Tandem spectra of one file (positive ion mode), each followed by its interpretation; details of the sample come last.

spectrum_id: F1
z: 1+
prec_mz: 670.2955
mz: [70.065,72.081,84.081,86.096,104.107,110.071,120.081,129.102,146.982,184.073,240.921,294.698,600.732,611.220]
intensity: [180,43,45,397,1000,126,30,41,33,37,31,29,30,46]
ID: Low-mass fragments fit 110.071 C5H8N3+, 104.107 C5H14NO+, 86.096 C5H12N+, 70.065 C4H8N+. Commonly read as 104.107 (choline), 70.065 (proline immonium), though other structures fit. Candidate ion formulas, none certain: C34H44N3O11+ 0.15. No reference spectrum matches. It comes off at 3.5 min.

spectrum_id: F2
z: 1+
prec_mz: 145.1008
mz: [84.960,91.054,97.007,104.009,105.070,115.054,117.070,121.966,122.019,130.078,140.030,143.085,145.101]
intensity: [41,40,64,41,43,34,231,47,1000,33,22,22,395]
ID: Composition C11H13+; not identified further. Much of the strong signal is not assigned to this ion. It comes off at 3.5 min.

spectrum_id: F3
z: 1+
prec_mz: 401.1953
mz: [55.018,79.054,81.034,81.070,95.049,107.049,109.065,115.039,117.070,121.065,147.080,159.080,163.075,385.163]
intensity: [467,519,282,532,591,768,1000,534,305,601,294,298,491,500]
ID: Low-mass fragments fit 121.065 C8H9O+, 117.070 C9H9+, 115.039 C5H7O3+, 109.065 C7H9O+, 107.049 C7H7O+, 95.049 C6H7O+, 81.070 C6H9+, 81.034 C5H5O+, 79.054 C6H7+, 55.018 C3H3O+. No confident formula. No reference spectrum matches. It comes off at 3.5 min.

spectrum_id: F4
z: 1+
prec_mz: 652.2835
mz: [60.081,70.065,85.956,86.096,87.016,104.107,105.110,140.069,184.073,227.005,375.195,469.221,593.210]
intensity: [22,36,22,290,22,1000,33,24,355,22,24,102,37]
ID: Low-mass fragments fit 104.107 C5H14NO+, 86.096 C5H12N+. Commonly read as 104.107 (choline), though other structures fit. No confident formula. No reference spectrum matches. It comes off at 3.4 min.

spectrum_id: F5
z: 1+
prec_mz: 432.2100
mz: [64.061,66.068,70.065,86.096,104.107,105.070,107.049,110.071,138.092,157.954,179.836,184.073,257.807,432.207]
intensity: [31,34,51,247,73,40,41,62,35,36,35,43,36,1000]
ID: Low-mass fragments fit 110.071 C5H8N3+, 107.049 C7H7O+, 105.070 C8H9+, 104.107 C5H14NO+, 86.096 C5H12N+, 70.065 C4H8N+. Commonly read as 110.071 (histidine immonium), 104.107 (choline), 70.065 (proline immonium), though other structures fit. No confident formula. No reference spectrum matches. It comes off at 3.4 min.

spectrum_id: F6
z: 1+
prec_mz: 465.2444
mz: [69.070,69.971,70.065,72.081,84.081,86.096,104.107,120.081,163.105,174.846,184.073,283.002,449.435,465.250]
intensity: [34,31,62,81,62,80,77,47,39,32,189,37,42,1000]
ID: Low-mass fragments fit 120.081 C8H10N+, 104.107 C5H14NO+, 86.096 C5H12N+, 84.081 C5H10N+, 72.081 C4H10N+, 70.065 C4H8N+, 69.070 C5H9+. Commonly read as 120.081 (phenylalanine immonium), 104.107 (choline), 84.081 (lysine or pipecolate immonium), though other structures fit. No confident formula. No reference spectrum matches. It comes off at 3.3 min.

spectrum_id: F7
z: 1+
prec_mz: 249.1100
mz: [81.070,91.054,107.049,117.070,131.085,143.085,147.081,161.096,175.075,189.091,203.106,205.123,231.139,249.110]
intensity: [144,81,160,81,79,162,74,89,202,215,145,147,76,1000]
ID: Low-mass fragments fit 131.085 C10H11+, 107.049 C7H7O+, 91.054 C7H7+, 81.070 C6H9+. Commonly read as 91.054 (benzyl or tropylium), though other structures fit. No confident formula. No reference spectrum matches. It comes off at 3.4 min.

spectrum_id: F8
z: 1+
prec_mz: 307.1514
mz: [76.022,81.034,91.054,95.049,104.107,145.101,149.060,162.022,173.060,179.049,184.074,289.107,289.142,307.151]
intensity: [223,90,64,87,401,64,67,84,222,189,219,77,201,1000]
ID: Neutral losses: H2O to 289.142. Low-mass fragments fit 145.101 C11H13+, 104.107 C5H14NO+, 95.049 C6H7O+, 91.054 C7H7+, 81.034 C5H5O+. Commonly read as 104.107 (choline), 91.054 (benzyl or tropylium), though other structures fit. No confident formula. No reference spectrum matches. It comes off at 3.5 min.

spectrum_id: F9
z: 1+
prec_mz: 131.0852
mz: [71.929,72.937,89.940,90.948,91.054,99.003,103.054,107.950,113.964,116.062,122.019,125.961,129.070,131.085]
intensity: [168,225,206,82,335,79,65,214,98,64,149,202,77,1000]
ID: Neutral losses: C2H4 to 103.054. Low-mass fragments fit 129.070 C10H9+, 103.054 C8H7+, 91.054 C7H7+. Commonly read as 91.054 (benzyl or tropylium), though other structures fit. No confident formula. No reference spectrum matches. It comes off at 3.4 min.

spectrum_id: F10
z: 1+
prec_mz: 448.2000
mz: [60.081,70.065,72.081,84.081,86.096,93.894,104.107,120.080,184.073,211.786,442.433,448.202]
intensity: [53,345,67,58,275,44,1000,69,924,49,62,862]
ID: Low-mass fragments fit 120.080 C8H10N+, 104.107 C5H14NO+, 86.096 C5H12N+, 84.081 C5H10N+, 72.081 C4H10N+, 70.065 C4H8N+, 60.081 C3H10N+. Commonly read as 104.107 (choline), 70.065 (proline immonium), though other structures fit. No confident formula. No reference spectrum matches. It comes off at 3.3 min.

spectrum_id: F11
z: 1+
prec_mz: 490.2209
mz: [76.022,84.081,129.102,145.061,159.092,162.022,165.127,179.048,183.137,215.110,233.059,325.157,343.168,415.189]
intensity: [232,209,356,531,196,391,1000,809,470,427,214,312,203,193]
ann: ["C2H6NS+","C5H10N+","C6H13N2O+","C5H9N2O3+","C10H11N2+","C5H8NO3S+","C11H17O+",null,"C11H19O2+","C11H19O2S+",null,"C16H25N2O3S+","C16H27N2O4S+","C19H31N2O6S+ (loss of C2H5NO2)"]
ID: Likely formula C21H35N3O8S ([M+H]+, ion C21H36N3O8S+). Confidence 0.78. It comes off at 3.3 min.

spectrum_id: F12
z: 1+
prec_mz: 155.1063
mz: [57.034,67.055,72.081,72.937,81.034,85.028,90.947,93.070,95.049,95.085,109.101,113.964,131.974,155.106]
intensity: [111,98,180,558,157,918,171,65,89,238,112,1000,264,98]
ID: Likely formula C9H14O2 ([M+H]+, ion C9H15O2+). Much of the strong signal is not assigned to this ion. It comes off at 3.5 min.

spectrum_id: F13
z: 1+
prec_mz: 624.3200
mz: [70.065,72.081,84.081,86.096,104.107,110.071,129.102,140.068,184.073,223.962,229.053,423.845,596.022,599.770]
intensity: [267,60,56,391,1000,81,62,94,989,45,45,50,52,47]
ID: Low-mass fragments fit 129.102 C6H13N2O+, 110.071 C5H8N3+, 104.107 C5H14NO+, 86.096 C5H12N+, 84.081 C5H10N+, 72.081 C4H10N+, 70.065 C4H8N+. Commonly read as 104.107 (choline), 70.065 (proline immonium), though other structures fit. No confident formula. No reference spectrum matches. It comes off at 3.5 min.

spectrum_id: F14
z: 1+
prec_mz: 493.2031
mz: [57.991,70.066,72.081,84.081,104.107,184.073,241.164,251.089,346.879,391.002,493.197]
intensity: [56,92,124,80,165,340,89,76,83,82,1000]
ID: Low-mass fragments fit 104.107 C5H14NO+, 84.081 C5H10N+, 72.081 C4H10N+, 70.066 C4H8N+. Commonly read as 104.107 (choline), 84.081 (lysine or pipecolate immonium), 70.066 (proline immonium), though other structures fit. No confident formula. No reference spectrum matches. It comes off at 3.4 min.

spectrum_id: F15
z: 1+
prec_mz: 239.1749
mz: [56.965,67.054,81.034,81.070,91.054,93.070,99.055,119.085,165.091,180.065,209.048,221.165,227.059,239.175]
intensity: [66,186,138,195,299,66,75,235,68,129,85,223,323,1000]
ann: [null,"C5H7+","C5H5O+","C6H9+","C7H7+","C7H9+","C4H7N2O+","C9H11+","C10H13O2+ (loss of C3H10N2)",null,null,"C13H21N2O+ (loss of H2O)",null,"C13H23N2O2+ (precursor)"]
ID: Best ion formula, uncertain: C13H23N2O2+. Confidence 0.58. It comes off at 3.3 min.

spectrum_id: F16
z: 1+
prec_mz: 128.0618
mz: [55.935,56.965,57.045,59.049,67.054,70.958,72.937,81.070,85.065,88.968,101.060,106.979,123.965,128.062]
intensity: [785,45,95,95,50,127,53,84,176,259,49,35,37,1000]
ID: No confident formula. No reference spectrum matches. It comes off at 3.3 min.

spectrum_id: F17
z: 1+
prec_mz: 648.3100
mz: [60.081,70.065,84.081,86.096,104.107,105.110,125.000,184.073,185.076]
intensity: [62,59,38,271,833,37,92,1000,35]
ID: Low-mass fragments fit 104.107 C5H14NO+, 86.096 C5H12N+, 70.065 C4H8N+, 60.081 C3H10N+. Commonly read as 104.107 (choline), though other structures fit. No confident formula. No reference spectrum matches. It comes off at 3.4 min.

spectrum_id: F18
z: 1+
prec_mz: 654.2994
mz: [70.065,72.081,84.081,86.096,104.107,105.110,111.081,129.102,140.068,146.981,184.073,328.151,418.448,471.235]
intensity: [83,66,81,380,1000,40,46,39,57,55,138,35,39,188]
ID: Low-mass fragments fit 104.107 C5H14NO+, 86.096 C5H12N+, 84.081 C5H10N+, 72.081 C4H10N+, 70.065 C4H8N+. Commonly read as 104.107 (choline), though other structures fit. No confident formula. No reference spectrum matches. It comes off at 3.3 min.

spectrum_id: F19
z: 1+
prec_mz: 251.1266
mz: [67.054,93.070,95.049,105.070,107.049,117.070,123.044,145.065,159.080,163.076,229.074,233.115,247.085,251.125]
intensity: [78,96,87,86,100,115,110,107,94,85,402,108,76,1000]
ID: Neutral losses: C6H10O4 to 105.070. Low-mass fragments fit 123.044 C7H7O2+, 117.070 C9H9+, 107.049 C7H7O+, 105.070 C8H9+, 95.049 C6H7O+, 93.070 C7H9+, 67.054 C5H7+. No confident formula. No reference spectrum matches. It comes off at 3.4 min.

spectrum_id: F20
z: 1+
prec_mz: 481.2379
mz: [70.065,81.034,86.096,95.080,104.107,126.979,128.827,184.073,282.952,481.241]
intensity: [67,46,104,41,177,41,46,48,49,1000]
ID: Low-mass fragments fit 104.107 C5H14NO+, 86.096 C5H12N+, 81.034 C5H5O+, 70.065 C4H8N+. Commonly read as 104.107 (choline), 70.065 (proline immonium), though other structures fit. Candidate ion formulas, none certain: C20H37N2O11+ 0.18. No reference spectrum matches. It comes off at 3.5 min.

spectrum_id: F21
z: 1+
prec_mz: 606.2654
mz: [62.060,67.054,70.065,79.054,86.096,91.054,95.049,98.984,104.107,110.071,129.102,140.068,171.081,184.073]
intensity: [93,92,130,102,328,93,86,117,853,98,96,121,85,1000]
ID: Low-mass fragments fit 129.102 C6H13N2O+, 110.071 C5H8N3+, 104.107 C5H14NO+, 95.049 C6H7O+, 91.054 C7H7+, 86.096 C5H12N+, 79.054 C6H7+, 70.065 C4H8N+, 67.054 C5H7+, 62.060 C2H8NO+. Commonly read as 104.107 (choline), though other structures fit. No confident formula. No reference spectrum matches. It comes off at 3.4 min.

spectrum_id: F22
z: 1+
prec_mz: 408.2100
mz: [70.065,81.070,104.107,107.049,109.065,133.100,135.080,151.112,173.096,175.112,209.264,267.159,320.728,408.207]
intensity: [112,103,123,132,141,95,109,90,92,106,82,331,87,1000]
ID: Low-mass fragments fit 151.112 C10H15O+, 109.065 C7H9O+, 107.049 C7H7O+, 104.107 C5H14NO+, 81.070 C6H9+, 70.065 C4H8N+. Commonly read as 104.107 (choline), 70.065 (proline immonium), though other structures fit. Candidate ion formulas, none certain: C18H31N3NaO6+ 0.12. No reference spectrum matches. It comes off at 3.3 min.

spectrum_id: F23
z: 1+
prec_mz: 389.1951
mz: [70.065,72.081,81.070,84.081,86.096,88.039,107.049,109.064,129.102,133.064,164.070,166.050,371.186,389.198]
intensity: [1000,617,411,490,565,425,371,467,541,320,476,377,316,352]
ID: Low-mass fragments fit 129.102 C6H13N2O+, 109.064 C7H9O+, 107.049 C7H7O+, 88.039 C3H6NO2+, 86.096 C5H12N+, 84.081 C5H10N+, 81.070 C6H9+, 72.081 C4H10N+, 70.065 C4H8N+. Commonly read as 86.096 (leucine or isoleucine immonium), 84.081 (lysine or pipecolate immonium), 70.065 (proline immonium), though other structures fit. Candidate ion formulas, none certain: C15H29N6O4S+ 0.32. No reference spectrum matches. It comes off at 3.2 min.

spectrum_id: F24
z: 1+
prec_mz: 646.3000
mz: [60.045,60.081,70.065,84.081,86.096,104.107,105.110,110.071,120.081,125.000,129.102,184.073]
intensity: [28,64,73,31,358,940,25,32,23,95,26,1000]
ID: Low-mass fragments fit 104.107 C5H14NO+, 86.096 C5H12N+, 70.065 C4H8N+, 60.081 C3H10N+. Commonly read as 104.107 (choline), though other structures fit. No confident formula. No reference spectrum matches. It comes off at 3.5 min.

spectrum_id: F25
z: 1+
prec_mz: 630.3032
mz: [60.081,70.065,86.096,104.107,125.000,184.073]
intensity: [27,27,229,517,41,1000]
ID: Candidate ion formulas, none certain: C30H49NO11P+ 0.56. Under C30H49NO11P+: peaks explained: 184.073 C5H15NO4P+, 125.000 C2H6O4P+, 104.107 C5H14NO+, 86.096 C5H12N+. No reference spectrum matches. It comes off at 3.3 min.

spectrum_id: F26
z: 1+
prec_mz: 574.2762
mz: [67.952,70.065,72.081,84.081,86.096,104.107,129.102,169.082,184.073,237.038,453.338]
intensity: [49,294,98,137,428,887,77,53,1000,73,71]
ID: Low-mass fragments fit 129.102 C6H13N2O+, 104.107 C5H14NO+, 86.096 C5H12N+, 84.081 C5H10N+, 72.081 C4H10N+, 70.065 C4H8N+. Commonly read as 104.107 (choline), 70.065 (proline immonium), though other structures fit. No confident formula. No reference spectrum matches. It comes off at 3.4 min.

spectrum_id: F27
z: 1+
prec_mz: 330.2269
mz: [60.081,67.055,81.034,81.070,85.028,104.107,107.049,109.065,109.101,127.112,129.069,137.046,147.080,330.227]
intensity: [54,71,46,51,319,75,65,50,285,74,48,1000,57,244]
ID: Composition C17H32NO5+; not identified further. A better scan would help confirm this. It comes off at 3.5 min.

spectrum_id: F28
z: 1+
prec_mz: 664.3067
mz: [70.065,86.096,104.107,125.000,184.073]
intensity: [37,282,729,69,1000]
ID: Low-mass fragments fit 104.107 C5H14NO+, 86.096 C5H12N+. Commonly read as 104.107 (choline), though other structures fit. No confident formula. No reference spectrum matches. It comes off at 3.3 min.

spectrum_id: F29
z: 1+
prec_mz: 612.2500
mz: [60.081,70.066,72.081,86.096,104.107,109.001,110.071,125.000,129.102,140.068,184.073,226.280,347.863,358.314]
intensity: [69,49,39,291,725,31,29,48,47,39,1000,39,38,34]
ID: Low-mass fragments fit 104.107 C5H14NO+, 86.096 C5H12N+, 60.081 C3H10N+. Commonly read as 104.107 (choline), though other structures fit. No confident formula. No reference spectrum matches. It comes off at 3.5 min.

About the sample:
Sample origin: Mus musculus
Mass spectrometer: Q Exactive
Preparation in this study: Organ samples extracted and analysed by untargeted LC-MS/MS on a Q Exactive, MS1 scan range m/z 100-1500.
Material: heart
Sex: female
Project: ABX 3D Mouse Plates 22-28
Keywords: 3DMouse
Repository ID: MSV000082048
